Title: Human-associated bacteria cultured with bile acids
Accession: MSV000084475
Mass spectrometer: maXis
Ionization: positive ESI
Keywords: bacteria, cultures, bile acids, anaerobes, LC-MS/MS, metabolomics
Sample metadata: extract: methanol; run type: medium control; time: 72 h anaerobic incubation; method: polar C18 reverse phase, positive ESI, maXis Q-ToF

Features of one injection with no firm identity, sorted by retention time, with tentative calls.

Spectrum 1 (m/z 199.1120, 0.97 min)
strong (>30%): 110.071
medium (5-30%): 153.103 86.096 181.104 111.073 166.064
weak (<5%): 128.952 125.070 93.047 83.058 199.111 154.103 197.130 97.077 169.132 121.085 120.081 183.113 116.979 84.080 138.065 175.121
No annotation.

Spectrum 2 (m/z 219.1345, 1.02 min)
strong (>30%): 86.097 [C5H12N+ (C4H7NO4 lost)]
medium (5-30%): 132.101 173.129 [C8H17N2O2+ (CH2O2 lost)] 110.072 120.080 84.080 [C5H10N+ (C4H9NO4 lost)] 128.106 [C7H14NO+ (C2H5NO3 lost)]
weak (<5%): 181.080 87.100 129.104 198.931 166.064 124.075 135.052 213.095 102.054 124.090 130.109 159.079 187.021 116.985 130.068
C9H19N2O4+; most likely C9H18N2O4 as [M+H]+. No structure assigned. Class: Carboxylic acids and derivatives. This scan alone may not settle the call. (p = 0.77).
Possible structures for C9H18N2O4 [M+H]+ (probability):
Serylleucine, CC(C)CC(NC(=O)C(N)CO)C(=O)O, p=0.07
CC(C)CC(NC(=O)C(O)CN)C(=O)O, p=0.04
none of these, p=0.89

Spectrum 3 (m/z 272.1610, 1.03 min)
strong (>30%): 127.087 [C6H11N2O+ (C6H11NO3 lost)] 215.138 [C10H19N2O3+ (C2H3NO lost)] 110.071 [C5H8N3+ (C7H14O4 lost)]
medium (5-30%): 155.080 84.082 [C5H10N+ (C7H12N2O4 lost)] 129.102 [C6H13N2O+ (C6H9NO3 lost)] 86.096 [C5H12N+ (C7H10N2O4 lost)] 120.080 [C8H10N+ (C4H12N2O4 lost)] 136.076 [C8H10NO+ (C4H12N2O3 lost)] 166.060 112.084 130.049 [C5H8NO3+ (C7H14N2O lost)] 216.138 169.137 116.070 [C5H10NO2+ (C7H12N2O2 lost)] 91.055 [C7H7+ (C5H15N3O4 lost)] 84.045 [C4H6NO+ (C8H16N2O3 lost)] 111.074 128.090 195.077 [C9H11N2O3+ (C3H11NO lost)] 173.126 183.149 [C10H19N2O+ (C2H3NO3 lost)]
[M+H]+ of C12H21N3O4; a weak lead is Gly-Pro-Val, CC(C)C(NC(=O)C1CCCN1C(=O)CN)C(=O)O or something close to it. (p = 0.63).
Possible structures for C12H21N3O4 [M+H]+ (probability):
Gly-Pro-Val, CC(C)C(NC(=O)C1CCCN1C(=O)CN)C(=O)O, p=0.63
none of these, p=0.37

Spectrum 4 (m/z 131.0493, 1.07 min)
strong (>30%): 103.054 [C8H7+ (CO lost)] 77.038 [C6H5+ (C3H2O lost)]
medium (5-30%): 105.044 104.059 95.050 102.045
weak (<5%): 91.054 115.051 84.080 117.058
The ion is C9H7O+. This scan alone may not settle the call. (p = 0.98)

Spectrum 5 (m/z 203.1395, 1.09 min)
strong (>30%): 86.096 [C5H12N+ (C4H7NO3 lost)]
medium (5-30%): 132.101 [C6H14NO2+ (C3H5NO lost)] 120.080 [C8H10N+ (CH9NO3 lost)] 84.081 [C5H10N+ (C4H9NO3 lost)] 132.079 160.029 103.054 [C8H7+ (CH12N2O3 lost)] 194.049 91.051 99.978 150.979
weak (<5%): 118.089 144.086 87.100 164.081 114.101 179.057 137.106 178.101 179.089 93.072 110.069
C9H19N2O3+; most likely C9H18N2O3 as [M+H]+. No structure assigned. Class: Carboxylic acids and derivatives. (p = 0.85).
Possible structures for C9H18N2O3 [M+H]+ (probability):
Ala-Ile, CCC(C)C(NC(=O)C(C)N)C(=O)O, p=0.06
H-Beta-Ala-Leu-OH, CC(C)CC(NC(=O)CCN)C(=O)O, p=0.06
Ala-Leu, CC(C)CC(NC(=O)C(C)N)C(=O)O, p=0.04
none of these, p=0.84

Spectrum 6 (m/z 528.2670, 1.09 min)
strong (>30%): 234.124 [C12H16N3O2+] 230.140 349.187
medium (5-30%): 110.071 [C5H8N3+] 248.150 251.151 301.167 [C16H21N4O2+] 235.124 [C16H15N2+] 359.172 329.159 [C16H25O7+ (C7H13N5O2 lost)] 331.178 111.045 [C6H7O2+] 194.117 [C11H16NO2+] 253.129 221.138 [C10H21O5+] 166.061 [C7H8N3O2+] 474.235 [C23H32N5O6+ (3 H2O lost)] 377.182 231.143 444.222 350.189 492.239
C23H38N5O9+; most likely C23H37N5O9 as [M+H]+. No structure assigned. (p = 0.80).
Possible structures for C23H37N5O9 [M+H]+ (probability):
CC(C)CC(NCC(=O)C(O)C(O)C(O)CO)C(=O)NC(Cc1cnc[nH]1)C(=O)N1CCCC1C(=O)O (in silico), p=0.17
CCC(C)C(NCC(=O)C(O)C(O)C(O)CO)C(=O)NC(Cc1cnc[nH]1)C(=O)N1CCCC1C(=O)O (in silico), p=0.03
none of these, p=0.80

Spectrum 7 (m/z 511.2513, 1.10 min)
strong (>30%): 127.087 [C6H11N2O+] 155.083 230.139 187.107 [C8H15N2O3+] 425.202 [C19H29N4O7+ (C3H6N2O lost)]
medium (5-30%): 357.178 [C15H25N4O6+ (C7H10N2O2 lost)] 164.108 [C10H14NO+] 268.129 [C12H18N3O4+] 454.227 [C20H32N5O7+ (C2H3NO lost)] 221.132 [C17H17+] 212.129 [C11H18NO3+] 306.147 [C17H22O5+•] 295.099 [C7H15N6O7+] 437.209 250.118 [C12H16N3O3+] 408.178 420.174 [C18H24N6O6+•] 194.118 [C11H16NO2+] 278.151 455.217 217.082 196.133 [C11H18NO2+]
[M+H]+ of C22H34N6O8; a weak lead is CC(NC(=O)C1CCCN1C(=O)CNC(=O)C1CC(O)CN1C(=O)C1CCCN1C(=O)CN)C(=O)O or something close to it. (p = 0.67).
Possible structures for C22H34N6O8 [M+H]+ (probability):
CC(NC(=O)C1CCCN1C(=O)CNC(=O)C1CC(O)CN1C(=O)C1CCCN1C(=O)CN)C(=O)O, p=0.67
none of these, p=0.33

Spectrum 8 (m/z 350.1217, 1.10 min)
strong (>30%): 350.121 [C15H21NNaO7+ precursor] 230.078 [C11H13NNaO3+ (C4H8O4 lost)] 120.081 [C8H10N+] 164.107 [C10H14NO+ (C5H7NaO6 lost)] 110.072 86.096 [C5H12N+] 188.067 [C9H11NNaO2+ (C6H10O5 lost)] 267.135
medium (5-30%): 230.135 143.033 201.062 [C8H11NO5+•] 221.126 306.132 [C14H21NNaO5+ (CO2 lost)] 166.088 84.045 [C4H6NO+] 173.127 128.105 252.101 202.072 [C8H12NO5+ (C7H9NaO2 lost)] 129.106 147.113 269.147
Best ion formula, uncertain: C15H21NNaO7+. This scan alone may not settle the call. (p = 0.78)

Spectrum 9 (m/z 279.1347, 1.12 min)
strong (>30%): 86.096 [C5H12N+ (C9H7NO4 lost)] 120.081 [C8H10N+ (C6H9NO4 lost)] 110.071 84.082 [C5H10N+ (C9H9NO4 lost)] 129.100 143.082 [C6H11N2O2+ (C8H8O2 lost)] 150.079 [C8H10N2O+•] 264.127 147.113 [C6H15N2O2+ (C8H4O2 lost)]
medium (5-30%): 86.060 [C4H8NO+ (C10H11NO3 lost)] 136.081 130.085 132.081 [C9H10N+ (C5H9NO4 lost)] 102.056 158.028 143.116 225.114 276.166 204.101 [C12H14NO2+ (C2H5NO2 lost)] 173.098 171.075 115.088
[M+H]+ of C14H18N2O4; a weak lead is tyrosyl-proline, NC(Cc1ccc(O)cc1)C(=O)N1CCCC1C(=O)O or something close to it. This scan alone may not settle the call. (p = 0.69).
Possible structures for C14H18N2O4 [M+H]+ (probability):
tyrosyl-proline, NC(Cc1ccc(O)cc1)C(=O)N1CCCC1C(=O)O, p=0.69
none of these, p=0.31

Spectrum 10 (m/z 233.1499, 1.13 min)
strong (>30%): 86.097 [C5H12N+ (C5H9NO4 lost)]
medium (5-30%): 84.080 [C5H10N+ (C5H11NO4 lost)] 84.044 [C4H6NO+ (C6H15NO3 lost)] 132.102 [C6H14NO2+ (C4H7NO2 lost)] 110.071 187.146 121.077 129.102 [C6H13N2O+ (C4H8O3 lost)] 82.051 120.087 141.061 142.125 231.128 172.108 138.126 91.053 101.069 140.002
weak (<5%): 112.119 126.053 212.138 160.059
C10H21N2O4+; most likely C10H20N2O4 as [M+H]+. No structure assigned. Class: Carboxylic acids and derivatives. (p = 0.81)

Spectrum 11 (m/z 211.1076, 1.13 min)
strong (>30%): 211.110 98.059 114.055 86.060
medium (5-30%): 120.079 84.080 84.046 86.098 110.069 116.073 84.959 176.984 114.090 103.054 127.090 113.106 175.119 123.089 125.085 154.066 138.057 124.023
Small ions: 114.055 C5H8NO2+, 103.054 C8H7+, 86.060 C4H8NO+. Candidate ion formulas, none certain: C10H15N2O3+, score 0.14.

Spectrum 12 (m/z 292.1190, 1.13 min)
strong (>30%): 86.097 [C5H12N+] 120.080 [C8H10N+ (C7H8O5 lost)] 130.064 84.081 [C5H10N+] 143.118 112.038 [C5H6NO2+ (C10H12O3 lost)] 136.076 [C8H10NO+ (C7H8O4 lost)] 91.055 [C7H7+] 246.113 [C14H16NO3+ (CH2O2 lost)] 107.049 [C7H7O+ (C8H11NO4 lost)] 143.058
medium (5-30%): 84.043 258.133 173.129 97.028 [C5H5O2+ (C10H13NO3 lost)] 172.078 156.078 230.140 187.146 171.079 96.045 [C5H6NO+ (C10H12O4 lost)] 129.104
Best ion formula, uncertain: C15H18NO5+. (p = 0.53)

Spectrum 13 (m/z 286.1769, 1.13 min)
strong (>30%): 86.096 [C5H12N+] 116.071 [C5H10NO2+ (C8H14N2O2 lost)] 183.148 [C10H19N2O+ (C3H5NO3 lost)] 110.071 [C5H8N3+ (C8H16O4 lost)] 143.119 [C7H15N2O+ (C6H9NO3 lost)] 84.081 [C5H10N+] 86.061 [C4H8NO+]
medium (5-30%): 229.101 120.079 185.168 215.140 [C10H19N2O3+ (C3H5NO lost)] 141.101 175.115 187.114 153.066 [C7H9N2O2+ (C6H15NO2 lost)] 181.097 [C9H13N2O2+ (C4H11NO2 lost)] 124.074 112.086 [C5H10N3+ (C8H14O4 lost)] 129.106 235.119 98.060 [C5H8NO+ (C8H16N2O3 lost)] 169.137
C13H24N3O4+; most likely C13H23N3O4 as [M+H]+. No structure assigned. (p = 0.80).
Possible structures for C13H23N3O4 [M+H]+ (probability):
CC(C)CC(N)C(=O)NCC(=O)N1CCCC1C(=O)O, p=0.35
Gly-Leu-Pro, CC(C)CC(NC(=O)CN)C(=O)N1CCCC1C(=O)O, p=0.13
Ile-Gly-Pro, CCC(C)C(N)C(=O)NCC(=O)N1CCCC1C(=O)O, p=0.10
Gly-Ile-Pro, CCC(C)C(NC(=O)CN)C(=O)N1CCCC1C(=O)O, p=0.08
none of these, p=0.34

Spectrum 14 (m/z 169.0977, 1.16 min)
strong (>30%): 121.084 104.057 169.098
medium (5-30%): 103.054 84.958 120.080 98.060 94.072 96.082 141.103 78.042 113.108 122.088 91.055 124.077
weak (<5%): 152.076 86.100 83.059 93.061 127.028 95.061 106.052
Best ion formula, uncertain: C8H13N2O2+.

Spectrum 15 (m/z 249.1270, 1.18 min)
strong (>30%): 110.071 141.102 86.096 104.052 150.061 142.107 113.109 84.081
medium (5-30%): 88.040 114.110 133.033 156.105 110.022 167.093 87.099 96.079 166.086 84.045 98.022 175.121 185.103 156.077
Best ion formula, uncertain: C10H21N2O3S+. This scan alone may not settle the call.

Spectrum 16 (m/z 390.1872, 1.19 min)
strong (>30%): 86.096 [C5H12N+] 215.140 [C10H19N2O3+ (C6H9NO5 lost)]
medium (5-30%): 102.056 [C4H8NO2+] 84.043 [C4H6NO+] 130.051 148.061 [C5H10NO4+] 197.129 [C10H17N2O2+ (C6H11NO6 lost)] 259.093 [C10H15N2O6+ (C6H13NO2 lost)] 241.084 [C13H11N3O2+•] 129.103 84.081 [C5H10N+] 129.067 [C5H9N2O2+] 261.144 [C11H21N2O5+ (C5H7NO3 lost)] 242.095 213.086 [C9H13N2O4+ (C7H15NO4 lost)] 136.073 170.121 110.071 [C5H8N3+] 115.087 [C5H11N2O+] 216.144 284.119 152.110
[M+H]+ of C16H27N3O8; a weak lead is Leu-Glu-Glu, CC(C)CC(N)C(=O)NC(CCC(=O)O)C(=O)NC(CCC(=O)O)C(=O)O or something close to it. Class: Polypeptides. (p = 0.52).
Possible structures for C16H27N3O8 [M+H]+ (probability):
Leu-Glu-Glu, CC(C)CC(N)C(=O)NC(CCC(=O)O)C(=O)NC(CCC(=O)O)C(=O)O, p=0.40
Ile-Glu-Glu, CCC(C)C(N)C(=O)NC(CCC(=O)O)C(=O)NC(CCC(=O)O)C(=O)O, p=0.06
none of these, p=0.54

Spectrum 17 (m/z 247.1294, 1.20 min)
strong (>30%): 141.103 [C7H13N2O+ (C3H6O4 lost)] 86.097 [C5H12N+ (C5H7NO5 lost)] 110.025 181.097 [C9H13N2O2+ (CH6O3 lost)] 113.107 [C6H13N2+ (C4H6O5 lost)] 166.086 [C9H12NO2+ (CH7NO3 lost)] 88.040
medium (5-30%): 85.039 [C3H5N2O+ (C7H14O4 lost)] 96.081 [C6H10N+ (C4H9NO5 lost)] 132.101 [C6H14NO2+ (C4H5NO3 lost)] 84.081 [C5H10N+ (C5H9NO5 lost)] 87.055 [C3H7N2O+ (C7H12O4 lost)] 150.059 87.098 98.023 201.123 [C9H17N2O3+ (CH2O2 lost)] 156.101 [C8H14NO2+ (C2H5NO3 lost)] 212.094 187.110 120.080 [C8H10N+ (C2H9NO5 lost)] 167.088 124.037
[M+H]+ of C10H18N2O5; a weak lead is aspartylleucine, CC(C)CC(NC(=O)C(N)CC(=O)O)C(=O)O or something close to it. Class: Carboxylic acids and derivatives. (p = 0.58).
Possible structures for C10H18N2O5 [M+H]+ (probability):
aspartylleucine, CC(C)CC(NC(=O)C(N)CC(=O)O)C(=O)O, p=0.58
Asp-Ile, CCC(C)C(NC(=O)C(N)CC(=O)O)C(=O)O, p=0.04
none of these, p=0.38

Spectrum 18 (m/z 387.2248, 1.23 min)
strong (>30%): 187.109 [C11H13N3+•] 86.097 [C5H12N+] 215.139 [C10H19N2O3+ (C7H12N2O3 lost)] 173.129 [C8H17N2O2+] 102.055 [C4H8NO2+] 197.128 [C10H17N2O2+ (C7H14N2O4 lost)]
medium (5-30%): 101.071 [C4H9N2O+] 148.058 141.066 [C6H9N2O2+] 129.106 130.052 [C8H6N2+•] 110.072 84.044 [C4H6NO+] 259.096 171.074 141.099 132.103 [C6H14NO2+] 111.044 [C6H7O2+] 157.063 216.136 175.117 138.090
Best ion formula, uncertain: C17H31N4O6+. (p = 0.67)

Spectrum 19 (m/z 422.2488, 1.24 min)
strong (>30%): 241.155 [C12H21N2O3+ (C6H15NO5 lost)] 221.130 84.081 [C5H10N+] 195.149 [C11H19N2O+]
medium (5-30%): 251.136 230.138 [C11H20NO4+ (C7H16N2O4 lost)] 120.080 [C8H10N+] 222.135 86.097 [C5H12N+] 187.108 [C8H15N2O3+] 242.160 369.193 269.146 260.194 338.215 210.114 [C14H14N2+•] 174.076 [C7H12NO4+] 132.104 225.084 143.120 179.117 129.105
Best ion formula, uncertain: C18H36N3O8+. This scan alone may not settle the call. (p = 0.77)

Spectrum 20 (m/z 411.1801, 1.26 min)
strong (>30%): 216.125 [C13H16N2O+•] 150.092 [C9H12NO+] 327.137 [C15H23N2O4S+ (CH8O4 lost)] 150.059 [C5H12NO2S+] 198.112 [C10H16NO3+] 228.070 [C6H14NO8+ (C10H17NS lost)]
medium (5-30%): 86.095 129.103 [C6H13N2O+] 180.102 [C10H14NO2+] 143.118 [C7H15N2O+] 136.077 84.082 [C5H10N+] 217.125 164.107 [C10H14NO+] 151.096 154.082 294.144 240.052 [C7H14NO6S+ (C9H17NO2 lost)] 258.076 375.158 [C16H27N2O6S+ (2 H2O lost)] 102.057 230.087 [C6H16NO8+ (C10H15NS lost)]
C16H31N2O8S+; most likely C16H30N2O8S as [M+H]+. No structure assigned. This scan alone may not settle the call. (p = 0.78).
Possible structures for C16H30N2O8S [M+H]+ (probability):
CSCCC(NC(=O)C(NCC(=O)C(O)C(O)C(O)CO)C(C)C)C(=O)O (in silico), p=0.07
CSCCC(NC(=O)C(NCC1(O)OCC(O)C(O)C1O)C(C)C)C(=O)O (in silico), p=0.03
none of these, p=0.90

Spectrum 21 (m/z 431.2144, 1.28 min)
strong (>30%): 152.082 [C7H10N3O+] 171.077 [C7H11N2O3+] 311.172 147.076 [C5H11N2O3+] 110.070 [C5H8N3+] 130.050 [C5H8NO3+]
medium (5-30%): 236.104 [C11H14N3O3+ (C7H17NO5 lost)] 86.096 [C5H12N+] 143.081 [C6H11N2O2+] 395.198 269.162 122.071 [C6H8N3+] 293.162 [C14H21N4O3+ (C4H10O5 lost)] 86.060 [C4H8NO+] 347.164 218.093 [C11H12N3O2+] 201.128 [C14H17O+] 254.115 127.087 [C6H11N2O+] 145.063 216.071 [C5H14NO8+] 138.062
Best ion formula, uncertain: C18H31N4O8+. This scan alone may not settle the call. (p = 0.54)

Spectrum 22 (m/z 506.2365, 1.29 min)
strong (>30%): 216.123 [C10H18NO4+] 279.135 [C14H19N2O4+] 150.092 [C9H12NO+] 309.149 [C20H21O3+ (CH15N3O8 lost)] 307.128 198.113 [C10H16NO3+] 116.071 [C5H10NO2+]
medium (5-30%): 180.106 422.195 230.140 [C14H18N2O+•] 337.140 225.124 [C11H17N2O3+] 164.107 [C10H14NO+] 327.157 86.097 [C5H12N+] 452.203 [C21H30N3O8+ (3 H2O lost)] 182.116 180.066 [C9H10NO3+] 235.109 [C12H15N2O3+] 423.197 [C17H31N2O10+ (C4H5NO lost)] 246.096 [C10H16NO6+] 217.123
C21H36N3O11+; most likely C21H35N3O11 as [M+H]+. No structure assigned. (p = 0.73).
Possible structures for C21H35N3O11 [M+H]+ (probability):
CC(C)C(NCC(=O)C(O)C(O)C(O)CO)C(=O)NC(CCC(=O)O)C(=O)N1CCCC1C(=O)O (in silico), p=0.13
none of these, p=0.87
